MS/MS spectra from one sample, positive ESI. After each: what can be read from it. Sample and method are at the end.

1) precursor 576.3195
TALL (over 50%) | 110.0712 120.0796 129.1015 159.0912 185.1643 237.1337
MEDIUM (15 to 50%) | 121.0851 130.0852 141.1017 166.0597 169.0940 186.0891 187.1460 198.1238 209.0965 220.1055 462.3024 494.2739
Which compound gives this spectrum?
Ion formula probably C25H46N5O10+. This spectrum alone may not be enough to confirm it. Confidence 0.55. tR 4.7 min.
Structure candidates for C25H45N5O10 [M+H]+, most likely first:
  MFO-1, CC(=O)N(O)CCCCCNC(=O)CCC(=O)N(O)CCCCCNC(=O)CCC(=O)N(O)CCCCC(=O)O (0.28)
  not listed (0.72)
Peak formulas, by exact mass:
  209.0965 C15H13O+
  198.1238 C9H16N3O2+
  187.1460 C14H19+
  185.1643 C10H21N2O+
  166.0597 C7H8N3O2+
  159.0912 C10H11N2+
  141.1017 C7H13N2O+
  130.0852 C6H12NO2+
  121.0851 C5H13O3+
  110.0712 C5H8N3+

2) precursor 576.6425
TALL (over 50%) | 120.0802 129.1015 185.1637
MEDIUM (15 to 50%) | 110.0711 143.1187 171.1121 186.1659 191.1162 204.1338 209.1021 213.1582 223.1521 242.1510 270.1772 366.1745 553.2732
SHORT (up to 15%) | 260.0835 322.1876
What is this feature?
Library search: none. No confident formula. Small ions: 143.1187 C7H15N2O+. tR 4.8 min.

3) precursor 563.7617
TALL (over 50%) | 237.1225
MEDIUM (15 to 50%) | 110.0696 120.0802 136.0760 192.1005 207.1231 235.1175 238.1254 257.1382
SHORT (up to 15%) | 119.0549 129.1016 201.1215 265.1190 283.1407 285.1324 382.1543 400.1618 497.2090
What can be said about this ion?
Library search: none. No confident formula. tR 4.8 min.

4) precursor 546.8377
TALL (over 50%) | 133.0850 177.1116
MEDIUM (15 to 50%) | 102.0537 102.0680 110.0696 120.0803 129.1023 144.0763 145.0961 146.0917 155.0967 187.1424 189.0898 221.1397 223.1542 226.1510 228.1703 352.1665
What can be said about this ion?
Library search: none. No confident formula. Small ions: 145.0961 C6H13N2O2+, 102.0537 C4H8NO2+. tR 4.9 min.

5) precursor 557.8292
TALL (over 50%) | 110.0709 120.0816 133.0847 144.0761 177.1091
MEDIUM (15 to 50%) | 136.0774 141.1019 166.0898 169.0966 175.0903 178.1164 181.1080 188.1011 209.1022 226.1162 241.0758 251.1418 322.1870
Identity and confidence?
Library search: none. No confident formula. tR 4.9 min.

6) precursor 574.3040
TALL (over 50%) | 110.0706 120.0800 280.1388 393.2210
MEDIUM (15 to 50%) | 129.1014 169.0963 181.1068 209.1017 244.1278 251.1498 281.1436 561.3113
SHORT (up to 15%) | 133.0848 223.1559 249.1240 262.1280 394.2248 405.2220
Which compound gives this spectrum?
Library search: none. No confident formula. tR 4.9 min.

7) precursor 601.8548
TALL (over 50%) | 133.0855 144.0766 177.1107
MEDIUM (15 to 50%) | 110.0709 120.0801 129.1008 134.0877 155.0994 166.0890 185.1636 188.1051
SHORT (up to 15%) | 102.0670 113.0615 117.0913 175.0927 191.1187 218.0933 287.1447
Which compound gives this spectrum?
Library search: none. No confident formula. tR 5.0 min.

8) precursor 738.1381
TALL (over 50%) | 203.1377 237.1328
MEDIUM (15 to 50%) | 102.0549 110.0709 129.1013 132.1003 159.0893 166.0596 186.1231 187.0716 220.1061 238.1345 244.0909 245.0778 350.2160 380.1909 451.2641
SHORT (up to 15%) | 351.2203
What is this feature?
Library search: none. No confident formula. Small ions: 102.0549 C4H8NO2+. tR 5.1 min.

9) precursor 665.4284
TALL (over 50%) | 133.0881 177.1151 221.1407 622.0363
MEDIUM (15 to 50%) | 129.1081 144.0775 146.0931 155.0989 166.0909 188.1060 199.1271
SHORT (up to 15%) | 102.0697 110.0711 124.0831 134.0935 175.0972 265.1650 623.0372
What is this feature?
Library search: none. No confident formula. tR 5.1 min.

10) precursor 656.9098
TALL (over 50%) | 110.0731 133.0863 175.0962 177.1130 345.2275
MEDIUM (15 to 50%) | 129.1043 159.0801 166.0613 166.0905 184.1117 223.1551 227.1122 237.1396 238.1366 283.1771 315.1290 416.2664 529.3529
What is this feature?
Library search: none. No confident formula. tR 5.2 min.

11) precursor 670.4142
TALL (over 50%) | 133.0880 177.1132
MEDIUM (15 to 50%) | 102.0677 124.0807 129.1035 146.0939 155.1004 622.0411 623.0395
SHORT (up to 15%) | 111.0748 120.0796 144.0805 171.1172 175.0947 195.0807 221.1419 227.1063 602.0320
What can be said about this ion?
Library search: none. No confident formula. Small ions: 171.1172 C13H15+, 144.0805 C10H10N+. tR 5.2 min.

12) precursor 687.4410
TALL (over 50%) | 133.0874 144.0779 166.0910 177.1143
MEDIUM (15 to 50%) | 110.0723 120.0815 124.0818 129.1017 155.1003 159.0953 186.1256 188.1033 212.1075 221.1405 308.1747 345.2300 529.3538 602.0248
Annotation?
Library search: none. No confident formula. tR 5.2 min.

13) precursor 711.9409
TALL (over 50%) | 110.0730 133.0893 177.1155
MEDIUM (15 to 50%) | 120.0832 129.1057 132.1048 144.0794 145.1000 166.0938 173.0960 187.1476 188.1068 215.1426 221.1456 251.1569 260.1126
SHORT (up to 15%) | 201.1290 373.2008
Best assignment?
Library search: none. No confident formula. tR 5.2 min.

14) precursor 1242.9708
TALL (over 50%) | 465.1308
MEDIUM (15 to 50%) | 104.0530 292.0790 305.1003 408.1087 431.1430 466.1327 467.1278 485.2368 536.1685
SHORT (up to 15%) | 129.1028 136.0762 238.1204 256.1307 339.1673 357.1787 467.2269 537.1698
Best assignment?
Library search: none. No confident formula. Small ions: 136.0762 C8H10NO+. tR 5.4 min.

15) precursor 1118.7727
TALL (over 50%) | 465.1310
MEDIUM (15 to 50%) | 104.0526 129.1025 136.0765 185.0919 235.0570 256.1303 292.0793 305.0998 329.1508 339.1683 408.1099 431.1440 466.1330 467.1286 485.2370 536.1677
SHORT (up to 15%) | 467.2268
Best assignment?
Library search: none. No confident formula. Small ions: 136.0765 C8H10NO+. tR 5.4 min.

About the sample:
Organism or sample type: Homo sapiens
Instrument: maXis
Study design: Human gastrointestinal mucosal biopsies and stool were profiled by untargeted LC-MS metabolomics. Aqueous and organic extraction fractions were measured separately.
Method: aqueous extract, maXis
Material: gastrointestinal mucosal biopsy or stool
Dataset: Human dataset
Keywords: Human, Gastrointestinal tract
Repository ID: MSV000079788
